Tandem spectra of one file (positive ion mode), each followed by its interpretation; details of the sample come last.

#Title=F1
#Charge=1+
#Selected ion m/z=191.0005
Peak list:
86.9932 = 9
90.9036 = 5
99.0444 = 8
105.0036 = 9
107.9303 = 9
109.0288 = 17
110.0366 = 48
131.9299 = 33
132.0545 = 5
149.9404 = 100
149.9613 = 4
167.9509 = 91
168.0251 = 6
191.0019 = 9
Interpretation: Ion formula probably C6H7O5S+. Some main peaks are unassigned, so the spectrum may be mixed. Elutes at 243 s.

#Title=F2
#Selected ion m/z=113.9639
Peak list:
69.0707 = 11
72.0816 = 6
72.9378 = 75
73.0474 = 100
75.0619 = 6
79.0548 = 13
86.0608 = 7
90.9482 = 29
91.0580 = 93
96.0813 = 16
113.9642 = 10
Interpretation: Likely iron adduct ion: FeC2H4NO+. A better scan would help confirm this. Elutes at 245 s.

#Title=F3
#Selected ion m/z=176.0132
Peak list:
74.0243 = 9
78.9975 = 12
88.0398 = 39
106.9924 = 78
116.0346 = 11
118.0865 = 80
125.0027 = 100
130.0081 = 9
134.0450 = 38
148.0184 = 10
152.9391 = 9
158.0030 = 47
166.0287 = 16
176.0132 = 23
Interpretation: Precursor loses H2O to 158.0030, CO to 148.0184. Small ions: 116.0346 C4H6NO3+, 88.0398 C3H6NO2+, 74.0243 C2H4NO2+. Elutes at 245 s.

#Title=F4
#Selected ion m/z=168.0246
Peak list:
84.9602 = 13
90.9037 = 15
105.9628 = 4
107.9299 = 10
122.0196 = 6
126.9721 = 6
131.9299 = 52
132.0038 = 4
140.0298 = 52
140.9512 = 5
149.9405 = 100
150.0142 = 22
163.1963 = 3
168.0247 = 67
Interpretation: Likely inorganic or metal-containing ion. Elutes at 246 s.

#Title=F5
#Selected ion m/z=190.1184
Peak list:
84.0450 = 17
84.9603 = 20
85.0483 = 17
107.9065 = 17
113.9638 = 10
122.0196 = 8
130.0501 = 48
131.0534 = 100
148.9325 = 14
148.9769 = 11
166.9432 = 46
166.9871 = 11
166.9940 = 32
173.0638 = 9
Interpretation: Small ions: 130.0501 C5H8NO3+, 84.0450 C4H6NO+. Elutes at 246 s.

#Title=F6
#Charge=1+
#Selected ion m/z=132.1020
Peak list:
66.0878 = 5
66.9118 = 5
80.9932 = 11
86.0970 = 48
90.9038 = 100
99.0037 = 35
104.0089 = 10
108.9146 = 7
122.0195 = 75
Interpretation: Ion C6H14NO2+, likely [M+H]+ of C6H13NO2; structure open. Some main peaks are unassigned, so the spectrum may be mixed. Elutes at 247 s.

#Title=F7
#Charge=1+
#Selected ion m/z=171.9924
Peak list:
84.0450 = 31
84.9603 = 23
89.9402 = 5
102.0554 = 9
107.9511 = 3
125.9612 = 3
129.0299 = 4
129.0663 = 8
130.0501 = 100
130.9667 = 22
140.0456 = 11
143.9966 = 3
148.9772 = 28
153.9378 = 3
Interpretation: Likely inorganic or metal-containing ion. A better scan would help confirm this. Elutes at 247 s.

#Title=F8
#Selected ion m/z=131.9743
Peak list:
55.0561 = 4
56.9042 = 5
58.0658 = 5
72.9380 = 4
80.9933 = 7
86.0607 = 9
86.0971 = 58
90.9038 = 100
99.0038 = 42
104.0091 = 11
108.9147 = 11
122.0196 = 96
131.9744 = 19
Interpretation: No annotation. Elutes at 248 s.

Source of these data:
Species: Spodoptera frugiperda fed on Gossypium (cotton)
Instrument: Q Exactive
Preparation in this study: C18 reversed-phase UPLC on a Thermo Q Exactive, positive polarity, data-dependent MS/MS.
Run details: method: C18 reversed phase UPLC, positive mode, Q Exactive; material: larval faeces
Data set: Massive Cotton pos gutcontent faeces
